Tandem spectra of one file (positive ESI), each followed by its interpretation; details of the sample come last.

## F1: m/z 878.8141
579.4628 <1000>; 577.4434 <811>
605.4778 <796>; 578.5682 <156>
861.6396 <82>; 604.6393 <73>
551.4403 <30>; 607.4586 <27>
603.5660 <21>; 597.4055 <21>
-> The ion is C55H108NO6+. A better scan would help confirm this. Some main peaks are unassigned, so the spectrum may be mixed. Retention time: 1728 s.

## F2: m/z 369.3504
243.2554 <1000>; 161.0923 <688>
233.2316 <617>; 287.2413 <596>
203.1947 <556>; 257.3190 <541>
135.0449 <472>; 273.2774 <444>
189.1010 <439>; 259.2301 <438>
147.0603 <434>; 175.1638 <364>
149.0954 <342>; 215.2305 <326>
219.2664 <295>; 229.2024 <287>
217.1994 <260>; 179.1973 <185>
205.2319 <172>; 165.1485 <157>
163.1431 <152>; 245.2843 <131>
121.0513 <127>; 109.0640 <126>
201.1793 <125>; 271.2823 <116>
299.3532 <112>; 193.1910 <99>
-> The ion is C27H45+. A better scan would help confirm this. Some main peaks are unassigned, so the spectrum may be mixed. Retention time: 1711 s.

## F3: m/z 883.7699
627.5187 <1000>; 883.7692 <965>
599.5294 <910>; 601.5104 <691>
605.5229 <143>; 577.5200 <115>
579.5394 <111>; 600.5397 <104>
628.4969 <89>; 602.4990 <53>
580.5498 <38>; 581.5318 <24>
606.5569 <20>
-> The ion is C55H104NaO6+. A better scan would help confirm this. Retention time: 1714 s.

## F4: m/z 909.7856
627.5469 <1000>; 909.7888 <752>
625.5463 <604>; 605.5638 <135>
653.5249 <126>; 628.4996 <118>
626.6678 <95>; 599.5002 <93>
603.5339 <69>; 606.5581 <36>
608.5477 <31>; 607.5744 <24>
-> The ion is C57H106NaO6+. A better scan would help confirm this. Retention time: 1712 s.

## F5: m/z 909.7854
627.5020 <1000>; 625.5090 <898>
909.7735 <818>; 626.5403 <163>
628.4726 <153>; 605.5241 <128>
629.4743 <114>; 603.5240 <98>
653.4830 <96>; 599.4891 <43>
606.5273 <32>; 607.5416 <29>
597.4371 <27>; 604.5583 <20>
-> The ion is C57H106NaO6+. A better scan would help confirm this. Retention time: 1721 s.

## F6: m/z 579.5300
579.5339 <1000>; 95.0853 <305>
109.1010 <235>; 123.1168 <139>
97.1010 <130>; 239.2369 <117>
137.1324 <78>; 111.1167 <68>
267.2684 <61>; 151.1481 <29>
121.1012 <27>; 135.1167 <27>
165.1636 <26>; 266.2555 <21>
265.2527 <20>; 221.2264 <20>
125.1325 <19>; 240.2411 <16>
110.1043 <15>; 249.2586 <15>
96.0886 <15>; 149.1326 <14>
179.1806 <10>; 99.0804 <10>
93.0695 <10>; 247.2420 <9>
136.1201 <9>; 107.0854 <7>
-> Best ion formula, uncertain: C37H71O4+. Retention time: 1718 s.
Peak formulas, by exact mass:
  95.0853: C7H11+
  97.1010: C7H13+
  109.1010: C8H13+
  111.1167: C8H15+
  121.1012: C9H13+
  123.1168: C9H15+
  125.1325: C9H17+
  135.1167: C10H15+
  137.1324: C10H17+
  149.1326: C11H17+
  151.1481: C11H19+
  165.1636: C12H21+
  221.2264: C16H29+
  239.2369: C16H31O+
  265.2527: C18H33O+
  267.2684: C18H35O+
  579.5339: C37H71O4+ precursor

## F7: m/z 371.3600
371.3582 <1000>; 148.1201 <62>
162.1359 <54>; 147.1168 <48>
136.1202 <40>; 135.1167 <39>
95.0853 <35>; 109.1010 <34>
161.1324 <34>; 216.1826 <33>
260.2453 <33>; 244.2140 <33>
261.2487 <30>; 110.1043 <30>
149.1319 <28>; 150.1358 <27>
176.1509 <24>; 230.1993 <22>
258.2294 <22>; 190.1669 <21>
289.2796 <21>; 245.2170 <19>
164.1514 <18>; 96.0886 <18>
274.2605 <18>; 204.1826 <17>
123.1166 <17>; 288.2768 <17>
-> Low-mass fragments fit 161.1324 C12H17+, 149.1319 C11H17+, 147.1168 C11H15+, 135.1167 C10H15+, 123.1166 C9H15+, 109.1010 C8H13+, 95.0853 C7H11+. No confident formula. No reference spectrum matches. Retention time: 1709 s.

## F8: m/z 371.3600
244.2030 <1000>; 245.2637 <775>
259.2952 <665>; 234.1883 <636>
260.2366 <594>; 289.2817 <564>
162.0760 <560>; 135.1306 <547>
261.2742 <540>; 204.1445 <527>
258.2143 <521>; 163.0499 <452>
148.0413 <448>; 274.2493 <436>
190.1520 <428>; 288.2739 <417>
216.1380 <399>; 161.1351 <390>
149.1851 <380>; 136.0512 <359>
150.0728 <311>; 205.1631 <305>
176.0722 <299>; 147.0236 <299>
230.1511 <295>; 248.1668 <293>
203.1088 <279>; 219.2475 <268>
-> Low-mass fragments fit 162.0760 C6H12NO4+. No confident formula. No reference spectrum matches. Retention time: 1709 s.

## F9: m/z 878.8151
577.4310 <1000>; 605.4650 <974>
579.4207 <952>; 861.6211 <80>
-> Best ion formula, uncertain: C55H108NO6+. Some main peaks are unassigned, so the spectrum may be mixed. Retention time: 1718 s.

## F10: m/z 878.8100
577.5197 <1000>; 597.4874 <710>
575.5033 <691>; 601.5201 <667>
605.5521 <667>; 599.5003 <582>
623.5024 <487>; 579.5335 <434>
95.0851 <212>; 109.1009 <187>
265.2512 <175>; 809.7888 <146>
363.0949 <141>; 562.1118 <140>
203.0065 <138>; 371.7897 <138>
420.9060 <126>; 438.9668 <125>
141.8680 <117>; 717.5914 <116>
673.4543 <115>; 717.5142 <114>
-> Likely formula C55H104O6 ([M+NH4]+, ion C55H108NO6+). Some main peaks are unassigned, so the spectrum may be mixed. Retention time: 1710 s.

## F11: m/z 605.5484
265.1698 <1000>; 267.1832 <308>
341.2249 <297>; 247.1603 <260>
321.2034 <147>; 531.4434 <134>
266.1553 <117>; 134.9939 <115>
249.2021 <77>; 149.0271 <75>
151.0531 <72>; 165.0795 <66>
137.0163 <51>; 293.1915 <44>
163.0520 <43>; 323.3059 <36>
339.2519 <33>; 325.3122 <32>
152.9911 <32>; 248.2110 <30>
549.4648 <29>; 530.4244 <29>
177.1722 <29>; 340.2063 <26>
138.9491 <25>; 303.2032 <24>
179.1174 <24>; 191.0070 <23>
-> The ion is C39H73O4+. A better scan would help confirm this. Some main peaks are unassigned, so the spectrum may be mixed. Retention time: 1716 s.

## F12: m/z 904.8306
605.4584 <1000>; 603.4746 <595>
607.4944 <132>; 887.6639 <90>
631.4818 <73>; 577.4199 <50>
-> The ion is C57H110NO6+. A better scan would help confirm this. Some main peaks are unassigned, so the spectrum may be mixed. Retention time: 1728 s.

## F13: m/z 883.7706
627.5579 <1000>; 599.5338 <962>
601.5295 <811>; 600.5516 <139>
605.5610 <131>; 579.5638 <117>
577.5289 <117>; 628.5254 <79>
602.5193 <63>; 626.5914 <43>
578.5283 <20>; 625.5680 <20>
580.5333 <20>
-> Best ion formula, uncertain: C55H104NaO6+. A better scan would help confirm this. Retention time: 1723 s.

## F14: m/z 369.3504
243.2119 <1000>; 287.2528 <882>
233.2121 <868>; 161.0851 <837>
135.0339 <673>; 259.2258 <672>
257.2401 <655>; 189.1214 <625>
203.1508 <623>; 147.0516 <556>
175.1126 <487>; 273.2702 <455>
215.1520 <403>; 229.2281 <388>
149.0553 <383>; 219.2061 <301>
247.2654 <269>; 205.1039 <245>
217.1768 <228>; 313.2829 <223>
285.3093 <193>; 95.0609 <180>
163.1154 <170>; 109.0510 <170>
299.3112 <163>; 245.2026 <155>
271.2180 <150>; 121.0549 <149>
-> Best ion formula, uncertain: C27H45+. A better scan would help confirm this. Some main peaks are unassigned, so the spectrum may be mixed. Retention time: 1720 s.

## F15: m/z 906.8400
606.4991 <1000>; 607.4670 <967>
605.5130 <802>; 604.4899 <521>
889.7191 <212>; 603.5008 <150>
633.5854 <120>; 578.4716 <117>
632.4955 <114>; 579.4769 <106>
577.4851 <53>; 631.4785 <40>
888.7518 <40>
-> Best ion formula, uncertain: C57H110NO6+. The selected precursor is its M+2 isotope peak. Retention time: 1711 s.

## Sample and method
Acquired on: LTQ Velos ETD
Sample: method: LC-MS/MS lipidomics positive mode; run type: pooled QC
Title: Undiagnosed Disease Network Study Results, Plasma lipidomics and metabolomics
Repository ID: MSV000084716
